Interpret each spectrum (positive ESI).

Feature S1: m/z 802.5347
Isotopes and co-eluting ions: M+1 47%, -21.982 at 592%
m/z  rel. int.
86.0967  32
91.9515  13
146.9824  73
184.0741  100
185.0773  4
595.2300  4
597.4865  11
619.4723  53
Tentative composition C44H78NNaO8P+. Elutes at 437 s. Collision energy 27.5.
Peak assignments: 146.9824 = C2H5NaO4P+ | 86.0967 = C5H12N+

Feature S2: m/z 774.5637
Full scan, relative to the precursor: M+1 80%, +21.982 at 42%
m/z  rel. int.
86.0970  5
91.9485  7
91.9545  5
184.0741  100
C42H81NO9P+; most likely C42H80NO9P as [M+H]+. No structure assigned. Class: Glycerophospholipids. Elutes at 435 s. Collision energy 27.5.
Peak assignments: 184.0741 = C5H15NO4P+ | 86.0970 = C5H12N+

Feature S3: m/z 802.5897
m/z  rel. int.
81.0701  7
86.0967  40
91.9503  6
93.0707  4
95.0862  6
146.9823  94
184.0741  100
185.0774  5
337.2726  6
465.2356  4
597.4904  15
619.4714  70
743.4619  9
Tentatively the lipid PC 36:3;O (C44H82NO9P, [M+H]+). What was isolated is the M+2 isotope of that ion. The spectrum may be mixed. Elutes at 435 s. Collision energy 27.5.

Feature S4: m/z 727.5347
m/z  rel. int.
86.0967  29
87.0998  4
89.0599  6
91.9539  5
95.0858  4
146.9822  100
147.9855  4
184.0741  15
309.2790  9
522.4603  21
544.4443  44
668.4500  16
Likely the lipid SM 33:1;O3 (C38H77N2O7P, [M+Na]+). A better scan would help confirm this. The spectrum may be mixed. Elutes at 432 s. Collision energy 27.5.
Peak assignments: 146.9822 = C2H5NaO4P+ | 95.0858 = C7H11+ | 86.0967 = C5H12N+

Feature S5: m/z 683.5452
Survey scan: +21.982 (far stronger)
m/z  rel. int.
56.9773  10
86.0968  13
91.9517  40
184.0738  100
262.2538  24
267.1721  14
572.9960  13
Tentatively the lipid SM 34:2;O2 (C39H77N2O6P, [M+H-H2O]+). Elutes at 435 s. Collision energy 27.5.
Peak assignments: 262.2538 = C18H32N+ | 184.0738 = C5H15NO4P+ | 86.0968 = C5H12N+

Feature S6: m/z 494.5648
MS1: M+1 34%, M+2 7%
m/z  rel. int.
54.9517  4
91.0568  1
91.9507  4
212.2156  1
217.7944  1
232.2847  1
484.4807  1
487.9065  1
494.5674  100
Reads as inorganic or metal-containing ion. Elutes at 432 s. Collision energy 27.5.

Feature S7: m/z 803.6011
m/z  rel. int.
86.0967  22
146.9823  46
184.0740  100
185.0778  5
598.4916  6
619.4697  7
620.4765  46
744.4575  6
Tentatively the lipid SM 42:7;O2 (C47H83N2O6P, [M+H]+). The spectrum may be mixed. Elutes at 440 s. Collision energy 27.5.
Peak assignments: 184.0740 = C5H15NO4P+ | 86.0967 = C5H12N+

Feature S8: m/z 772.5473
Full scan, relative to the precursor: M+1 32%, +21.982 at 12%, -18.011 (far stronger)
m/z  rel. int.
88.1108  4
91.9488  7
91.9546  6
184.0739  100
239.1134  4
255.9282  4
Likely the lipid PC 34:3;O (C42H78NO9P, [M+H]+). Elutes at 435 s. Collision energy 27.5.
Peak assignments: 184.0739 = C5H15NO4P+

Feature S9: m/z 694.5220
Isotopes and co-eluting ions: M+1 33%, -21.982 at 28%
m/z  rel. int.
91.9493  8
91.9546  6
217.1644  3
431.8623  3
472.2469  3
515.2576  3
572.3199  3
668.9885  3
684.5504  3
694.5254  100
Tentative composition C38H73NNaO8+. This ion alone may not settle the call. Elutes at 440 s. Collision energy 27.5.

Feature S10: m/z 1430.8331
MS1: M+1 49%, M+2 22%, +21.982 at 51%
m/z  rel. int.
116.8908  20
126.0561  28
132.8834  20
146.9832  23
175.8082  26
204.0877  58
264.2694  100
Tentative composition C68H124N3O28+. Elutes at 440 s. Collision energy 27.5.
Structure candidates, most likely first: Forssman d18:1/16:0, CCCCCCCCCCCCCC=CC(O)C(COC1OC(CO)C(OC2OC(CO)C(OC3OC(CO)C(O)C(OC4OC(CO)C(O)C(OC5OC(CO)C(O)C(O)C5NC(C)=O)C4NC(C)=O)C3O)C(O)C2O)C(O)C1O)NC(=O)CCCCCCCCCCCCCCC as [M+H]+ 17% | i-Forssman d18:1/16:0, CCCCCCCCCCCCCC=CC(O)C(COC1OC(CO)C(OC2OC(CO)C(O)C(OC3OC(CO)C(O)C(OC4OC(CO)C(O)C(OC5OC(CO)C(O)C(O)C5NC(C)=O)C4NC(C)=O)C3O)C2O)C(O)C1O)NC(=O)CCCCCCCCCCCCCCC as [M+H]+ 6% | CCCCCCCCCCCCCC=CC(O)C(COC1OC(CO)C(OC2OC(CO)C(O)C(OC3OC(CO)C(OC4OC(CO)C(O)C(OC5OC(CO)C(O)C(O)C5NC(C)=O)C4O)C(O)C3NC(C)=O)C2O)C(O)C1O)NC(=O)CCCCCCCCCCCCCCC as [M+H]+ 5% | GalNAcGalGb3Cer d18:0/18:3, CCCCCC=CCC=CCC=CCCCCC(=O)NC(COC1OC(CO)C(OC2OC(CO)C(OC3OC(CO)C(O)C(OC4OC(CO)C(O)C(OC5OC(CO)C(O)C(O)C5NC(C)=O)C4O)C3O)C(O)C2O)C(O)C1O)C(O)CCCCCCCCCCCCCCC as [M+NH4]+ 5% | GalNAcGalGb3Cer d18:1/18:2, CCCCCC=CCC=CCCCCCCCC(=O)NC(COC1OC(CO)C(OC2OC(CO)C(OC3OC(CO)C(O)C(OC4OC(CO)C(O)C(OC5OC(CO)C(O)C(O)C5NC(C)=O)C4O)C3O)C(O)C2O)C(O)C1O)C(O)C=CCCCCCCCCCCCCC as [M+NH4]+ 4% | none of these 63%
Peak assignments: 264.2694 = C18H34N+ | 204.0877 = C8H14NO5+ | 126.0561 = C6H8NO2+

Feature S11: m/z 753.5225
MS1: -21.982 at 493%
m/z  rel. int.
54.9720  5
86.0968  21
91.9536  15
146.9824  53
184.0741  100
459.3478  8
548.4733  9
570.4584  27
Tentative composition C40H76NNaO8P+. What was isolated is the M+1 isotope of that ion. Elutes at 437 s. Collision energy 27.5.

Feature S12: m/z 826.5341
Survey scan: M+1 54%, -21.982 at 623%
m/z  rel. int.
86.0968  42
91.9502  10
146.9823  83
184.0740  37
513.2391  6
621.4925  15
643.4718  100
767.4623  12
C46H78NNaO8P+; most likely C46H78NO8P as [M+Na]+. No structure assigned. Elutes at 437 s. Collision energy 27.5.
Peak assignments: 767.4623 = C43H69NaO8P+ loss of C3H9N | 513.2391 = C27H39NaO6P+ | 146.9823 = C2H5NaO4P+ | 86.0968 = C5H12N+

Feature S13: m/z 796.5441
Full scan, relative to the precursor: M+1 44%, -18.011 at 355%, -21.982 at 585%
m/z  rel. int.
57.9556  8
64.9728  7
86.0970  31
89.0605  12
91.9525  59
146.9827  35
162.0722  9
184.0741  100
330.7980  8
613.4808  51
Tentative composition C42H80NNaO9P+. This ion alone may not settle the call. Elutes at 440 s. Collision energy 27.5.
Peak assignments: 146.9827 = C2H5NaO4P+ | 86.0970 = C5H12N+

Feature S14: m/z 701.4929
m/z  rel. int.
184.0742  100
Tentative composition C36H72NNaO8P+. Class: Glycerophospholipids. What was isolated is the M+1 isotope of that ion. The spectrum may be mixed. Elutes at 439 s. Collision energy 27.5.

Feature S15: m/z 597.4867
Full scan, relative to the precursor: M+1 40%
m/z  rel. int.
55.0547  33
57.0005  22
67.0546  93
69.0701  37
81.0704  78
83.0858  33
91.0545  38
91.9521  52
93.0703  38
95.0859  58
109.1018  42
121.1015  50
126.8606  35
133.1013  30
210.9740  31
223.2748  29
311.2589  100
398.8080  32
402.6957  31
Tentative formulas, best first: C39H65O4+, score 0.51. Assuming C39H65O4+: fragments: 311.2589 C19H35O3+, 133.1013 C10H13+, 121.1015 C9H13+, 109.1018 C8H13+, 95.0859 C7H11+, 93.0703 C7H9+, 91.0545 C7H7+, 83.0858 C6H11+, 81.0704 C6H9+, 69.0701 C5H9+, 67.0546 C5H7+, 55.0547 C4H7+. Elutes at 432 s. Collision energy 27.5.

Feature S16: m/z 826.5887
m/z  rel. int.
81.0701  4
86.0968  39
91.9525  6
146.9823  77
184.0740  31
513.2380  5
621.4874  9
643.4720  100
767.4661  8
Likely the lipid PC 38:4;O (C46H84NO9P, [M+H]+). The spectrum may be mixed. Elutes at 430 s. Collision energy 27.5.
Peak assignments: 643.4720 = C36H68O7P+ loss of C10H17NO2 | 621.4874 = C34H70O7P+ | 184.0740 = C5H15NO4P+ | 86.0968 = C5H12N+ | 81.0701 = C6H9+

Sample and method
Instrument: Thermo Q Exactive Orbitrap
Run type: pooled QC
Run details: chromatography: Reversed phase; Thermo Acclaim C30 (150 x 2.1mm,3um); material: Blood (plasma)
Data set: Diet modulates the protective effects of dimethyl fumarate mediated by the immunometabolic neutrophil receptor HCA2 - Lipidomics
